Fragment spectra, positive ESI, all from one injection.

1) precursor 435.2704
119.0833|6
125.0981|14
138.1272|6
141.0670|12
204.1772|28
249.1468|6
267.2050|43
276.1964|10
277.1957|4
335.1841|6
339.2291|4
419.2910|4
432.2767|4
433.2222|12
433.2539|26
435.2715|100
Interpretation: Tentative composition C23H40NaO6+. This scan alone may not settle the call. Observed at 5.7 min.

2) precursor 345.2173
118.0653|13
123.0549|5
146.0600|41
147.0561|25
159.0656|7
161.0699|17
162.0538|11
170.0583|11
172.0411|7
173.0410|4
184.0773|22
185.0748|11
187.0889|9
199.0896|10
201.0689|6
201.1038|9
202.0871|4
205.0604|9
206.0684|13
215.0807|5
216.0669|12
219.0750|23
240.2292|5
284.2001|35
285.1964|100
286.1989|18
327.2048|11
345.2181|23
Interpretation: Ranked ion formulas (unconfirmed): C20H29N2O3+ (score 0.60, explains 39%). Top candidate: [M+H]+ of C20H28N2O3. Assuming C20H29N2O3+: assigned ions: 285.1964 C18H25N2O+, 284.2001 C19H26NO+, 215.0807 C12H11N2O2+, 205.0604 C10H9N2O3+, 162.0538 C9H8NO2+, 161.0699 C9H9N2O+, 147.0561 C8H7N2O+, 146.0600 C9H8NO+, 123.0549 C6H7N2O+, 118.0653 C8H8N+. Mass differences fit C2H4O2 to 285.1964. Observed at 5.9 min.

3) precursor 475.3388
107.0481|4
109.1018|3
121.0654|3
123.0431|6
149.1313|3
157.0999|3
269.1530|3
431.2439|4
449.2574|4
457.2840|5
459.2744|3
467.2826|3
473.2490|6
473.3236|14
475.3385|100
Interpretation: Tentative composition C27H48NaO5+. Another ion of the same compound would help confirm this. Observed at 5.9 min.

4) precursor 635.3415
133.0636|3
136.9210|6
148.0757|10 (C9H10NO+)
202.0834|14 (C10H13NNaO2+)
203.0896|7
204.0614|8 (C6H10N3O5+)
206.0774|8 (C6H12N3O5+)
327.1682|15 (C17H24N2NaO3+)
331.1627|100 (C16H24N2NaO4+)
332.1671|11
632.3193|4
633.3173|4
633.3558|7
635.3381|14 (precursor)
Interpretation: Tentative composition C33H48N4NaO7+. Another ion of the same compound would help confirm this. Observed at 5.2 min.

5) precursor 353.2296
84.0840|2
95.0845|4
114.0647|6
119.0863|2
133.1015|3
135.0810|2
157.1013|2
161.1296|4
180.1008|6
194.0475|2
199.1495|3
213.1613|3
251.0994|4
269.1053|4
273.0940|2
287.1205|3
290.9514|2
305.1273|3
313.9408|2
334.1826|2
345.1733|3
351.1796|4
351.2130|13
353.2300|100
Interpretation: The ion is C18H34NaO5+. This scan alone may not settle the call. Observed at 5.2 min.

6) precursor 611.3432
108.0806|6 (C7H10N+)
126.0903|4 (C7H12NO+)
150.0919|35 (C9H12NO+)
166.0860|8 (C9H12NO2+)
168.1017|100 (C9H14NO2+)
169.1035|10
233.1643|8 (C14H21N2O+)
275.1752|41 (C16H23N2O2+)
276.1779|8
293.1854|81 (C16H25N2O3+)
294.1886|17
609.3311|3
611.3464|6 (precursor)
Interpretation: C33H47N4O7+; most likely C33H46N4O7 as [M+H]+. No structure assigned. Class: Tetrapyrroles and derivatives. Observed at 5.3 min.

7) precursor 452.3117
95.0863|6 (C7H11+)
110.0705|10 (C5H8N3+)
131.0876|6
145.1020|5 (C11H13+)
147.0801|5 (C10H11O+)
149.1339|6
156.0783|5
159.1142|6
171.1139|6
235.0936|5
247.1708|5
311.0822|7
344.1681|6
349.1362|5
351.1794|5
355.2609|13 (C22H33N3O+•)
388.2949|5 (C23H38N3O2+)
391.2963|14 (C23H39N2O3+)
392.2961|8
406.3068|100 (C23H40N3O3+)
407.2571|5
407.3077|21
408.3160|13
433.2602|11
449.2505|30
449.2969|11
450.2504|18
452.3115|70 (precursor)
Interpretation: C24H42N3O5+; most likely C24H41N3O5 as [M+H]+. No structure assigned. This scan alone may not settle the call. Observed at 5.3 min.
Candidates for C24H41N3O5 [M+H]+, with the chance of each: O=C(O)CCCCCCCCCCCCCCCCC(=O)NC(Cc1cnc[nH]1)C(=O)O (in silico), p=13% | not listed, p=87%

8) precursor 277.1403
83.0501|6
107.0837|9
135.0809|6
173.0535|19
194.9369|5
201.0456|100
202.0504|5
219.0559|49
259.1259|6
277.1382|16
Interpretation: The ion is C14H22NaO4+. Another ion of the same compound would help confirm this. Much of the strong signal is not assigned to this ion. Observed at 5.6 min.

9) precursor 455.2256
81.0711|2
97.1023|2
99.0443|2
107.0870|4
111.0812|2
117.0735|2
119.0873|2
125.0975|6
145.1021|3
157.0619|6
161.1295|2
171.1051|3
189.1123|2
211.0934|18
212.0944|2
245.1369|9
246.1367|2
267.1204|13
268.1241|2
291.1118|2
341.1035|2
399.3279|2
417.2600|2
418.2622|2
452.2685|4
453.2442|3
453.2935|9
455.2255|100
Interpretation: Tentative composition C21H36NaO9+. This scan alone may not settle the call. Observed at 5.4 min.

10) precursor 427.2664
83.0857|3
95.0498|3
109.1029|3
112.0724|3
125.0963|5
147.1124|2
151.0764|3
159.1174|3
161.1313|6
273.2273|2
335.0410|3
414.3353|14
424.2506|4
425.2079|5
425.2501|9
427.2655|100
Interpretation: Low-mass fragments fit 147.1124 C6H15N2O2+, 125.0963 C8H13O+, 83.0857 C6H11+. Observed at 5.1 min.

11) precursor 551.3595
126.0911|5 (C7H12NO+)
166.0859|4
300.1828|7
301.1908|51 (C18H25N2O2+)
302.1938|20
393.2116|3
413.2674|3
426.2753|100 (C25H36N3O3+)
427.2796|29
428.2774|4
549.2705|5
549.3055|6
549.3439|6
549.3758|7
551.3599|60 (precursor)
Interpretation: Tentative composition C32H47N4O4+. Observed at 5.2 min.

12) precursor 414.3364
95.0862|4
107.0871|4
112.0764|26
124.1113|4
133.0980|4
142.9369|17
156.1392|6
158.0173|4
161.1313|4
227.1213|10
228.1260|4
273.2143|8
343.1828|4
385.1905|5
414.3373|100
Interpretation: C27H44NO2+; most likely C27H43NO2 as [M+H]+. No structure assigned. Observed at 5.1 min.

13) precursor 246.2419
71.0871|2
88.0744|10
102.0929|4
106.0864|12 (C4H12NO2+)
184.2082|2
202.2179|4
228.2316|23 (C14H30NO+)
229.2342|4
244.2030|2
246.2422|100 (precursor)
Interpretation: The ion is C14H32NO2+. This scan alone may not settle the call. Observed at 5.1 min.
Candidates, with the chance of each: Myristic acid, CCCCCCCCCCCCCC(=O)O as [M+NH4]+, p=27% | 2-[decyl(2-hydroxyethyl)amino]ethanol, CCCCCCCCCCN(CCO)CCO as [M+H]+, p=22% | not listed, p=51%

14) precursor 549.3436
299.1758|46 (C18H23N2O2+)
300.1827|100 (C18H24N2O2+•)
301.1866|20
424.2590|13 (C25H34N3O3+)
425.2657|20 (C25H35N3O3+•)
426.2723|6
549.3430|28 (precursor)
Interpretation: C32H45N4O4+; most likely C32H44N4O4 as [M+H]+. No structure assigned. Class: Tetrapyrroles and derivatives. This scan alone may not settle the call. Observed at 5.1 min.

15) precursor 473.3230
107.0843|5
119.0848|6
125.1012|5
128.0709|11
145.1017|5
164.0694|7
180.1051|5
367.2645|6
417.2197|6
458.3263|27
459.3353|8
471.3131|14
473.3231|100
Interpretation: Low-mass fragments fit 128.0709 C6H10NO2+, 119.0848 C9H11+. Observed at 5.6 min.

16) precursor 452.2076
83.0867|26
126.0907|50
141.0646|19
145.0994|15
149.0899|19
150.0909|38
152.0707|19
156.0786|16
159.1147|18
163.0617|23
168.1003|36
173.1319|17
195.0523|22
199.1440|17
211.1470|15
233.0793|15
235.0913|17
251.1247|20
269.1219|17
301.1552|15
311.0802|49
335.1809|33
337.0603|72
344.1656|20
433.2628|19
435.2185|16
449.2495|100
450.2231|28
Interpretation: Low-mass fragments fit 173.1319 C13H17+, 152.0707 C8H10NO2+, 150.0909 C9H12NO+. Observed at 5.2 min.

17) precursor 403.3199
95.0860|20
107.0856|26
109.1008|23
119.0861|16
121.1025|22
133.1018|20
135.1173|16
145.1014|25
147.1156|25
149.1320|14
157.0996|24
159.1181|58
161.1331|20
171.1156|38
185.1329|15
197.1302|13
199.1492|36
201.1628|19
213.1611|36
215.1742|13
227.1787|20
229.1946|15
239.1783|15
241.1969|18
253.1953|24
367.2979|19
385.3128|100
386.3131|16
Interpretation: C26H43O3+; most likely C26H42O3 as [M+H]+. No structure assigned. Observed at 5.7 min.

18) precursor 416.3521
79.0555|2
81.0739|2
107.0852|3 (C8H11+)
109.1006|3 (C8H13+)
114.0903|2 (C6H12NO+)
119.0865|2
126.1271|2 (C8H16N+)
133.1017|2 (C10H13+)
143.0844|2 (C11H11+)
145.1000|3
147.1181|5
149.1328|2 (C11H17+)
159.1175|4 (C12H15+)
161.1329|21 (C12H17+)
162.1339|4
163.1132|2
169.0997|2
184.1185|3
213.1653|2
215.1774|1
230.1246|3
255.2096|14 (C19H27+)
256.2146|2
273.2206|16 (C19H29O+)
274.2223|4
398.3414|11 (C27H44NO+)
399.3437|5
416.3517|100 (precursor)
Interpretation: Tentatively Tomatidine, CC1CCC2(NC1)OC1CC3C4CCC5CC(O)CCC5(C)C4CCC3(C)C1C2C or a related isomer (C27H45NO2, [M+H]+). Class: Steroids and steroid derivatives. This scan alone may not settle the call. Observed at 5.6 min.
Candidates for C27H45NO2 [M+H]+, with the chance of each: Tomatidine, CC1CCC2(NC1)OC1CC3C4CCC5CC(O)CCC5(C)C4CCC3(C)C1C2C, p=30% | Teinemine, CC1CCC(C(C)C2C(O)CC3C4CC=C5CC(O)CCC5(C)C4CCC32C)NC1, p=7% | C=C(CN)CCC1OC2CC3C4CCC5CC(O)CCC5(C)C4CCC3(C)C2C1C, p=3% | not listed, p=60%

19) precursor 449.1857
81.0704|9 (C6H9+)
99.0795|12 (C6H11O+)
104.0499|22 (C7H6N+)
107.0878|9
120.0808|12 (C8H10N+)
124.0874|60 (C6H10N3+)
125.0907|10
134.0600|42 (C8H8NO+)
142.9389|9
150.0536|64 (C6H6N4O+•)
157.0990|10
166.0316|13 (C8H8NOS+)
186.0332|53
198.1288|11
204.0437|73
212.1073|13 (C14H14NO+)
216.1389|37 (C14H18NO+)
217.1494|16
218.1527|33 (C12H18N4+•)
225.1144|28
232.1351|11
234.1484|10 (C14H20NO2+)
278.1389|100 (C15H20NO4+)
279.1419|20
326.1048|11 (C15H20NO5S+)
447.2373|23
447.2739|16
449.1844|77 (precursor)
Interpretation: C21H29N4O5S+; most likely C21H28N4O5S as [M+H]+. No structure assigned. This scan alone may not settle the call. Observed at 5.5 min.

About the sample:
Organism or sample type: Homo sapiens
Acquired on: maXis
Study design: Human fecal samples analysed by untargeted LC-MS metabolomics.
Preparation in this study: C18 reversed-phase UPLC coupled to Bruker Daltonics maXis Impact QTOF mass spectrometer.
Sample: material: feces; method: C18 reversed-phase UPLC, Bruker maXis Impact QTOF
Title: ONR - Human- QTOF
